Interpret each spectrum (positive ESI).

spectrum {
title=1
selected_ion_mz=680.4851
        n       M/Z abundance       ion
        1  147.1113         8
        2  227.2003        11
        3  295.1009         7
        4  307.1098         7
        5  327.0782        42
        6  360.2398         7
        7  365.1334        30
        8  365.1963         7
        9  383.1429        47 C22H24O4P+
       10  384.1338        11 C21H23NO4P+
       11  439.2040        40 C26H32O4P+
       12  440.2051        14
       13  495.2681        22 C30H40O4P+
       14  496.2772        16
       15  607.3923        14 C38H56O4P+ (C4H11N lost)
       16  608.3978        12
       17  663.4523       100 C42H64O4P+ (NH3 lost)
       18  664.4505        55 C41H63NO4P+ (CH4 lost)
       19  665.4557        15
       20  667.5504         8
       21  677.1805         8
       22  677.9672         7
}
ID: Ion formula probably C42H67NO4P+. Retention 8.8 min.

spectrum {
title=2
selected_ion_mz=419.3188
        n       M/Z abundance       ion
        1  109.1016         9  C8H13+
        2  127.1491        34  C9H19+
        3  149.0228       100 C8H5O3+
        4  150.0251         7
        5  167.0334        31 C8H7O4+
        6  168.0364        11
        7  189.1609         7 C14H21+
        8  207.1234         8
        9  223.1180         8
       10  231.0573         8
       11  269.8681         7
       12  275.1637         9 C17H23O3+
       13  293.1757        13 C17H25O4+
       14  336.8841         7
       15  337.1113        11
       16  353.8270         7
       17  365.1316         7
       18  373.3069         7 C25H41O2+ (CH2O2 lost)
       19  401.2102        12
       20  402.8326         7
       21  404.3224         7
       22  417.1900         7
}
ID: Ion formula probably C26H43O4+. Retention 8.8 min.
Candidates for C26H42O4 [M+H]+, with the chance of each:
Diisononyl phthalate, CC(C)CCCCCCOC(=O)c1ccccc1C(=O)OCCCCCCC(C)C (0.04)
Bis(3,5,5-trimethylhexyl) phthalate, CC(CCOC(=O)c1ccccc1C(=O)OCCC(C)CC(C)(C)C)CC(C)(C)C (0.04)
bis(2-ethylheptyl) benzene-1,2-dicarboxylate, CCCCCC(CC)COC(=O)c1ccccc1C(=O)OCC(CC)CCCCC (0.03)
other (0.89)

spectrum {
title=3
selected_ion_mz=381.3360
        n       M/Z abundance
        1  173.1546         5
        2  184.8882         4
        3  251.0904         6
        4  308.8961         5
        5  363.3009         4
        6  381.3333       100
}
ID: Ion formula probably C24H45O3+. Another ion of the same compound would help confirm this. Retention 8.7 min.

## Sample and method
Sample origin: Homo sapiens
Acquired on: maXis
Material: skin swab
Title: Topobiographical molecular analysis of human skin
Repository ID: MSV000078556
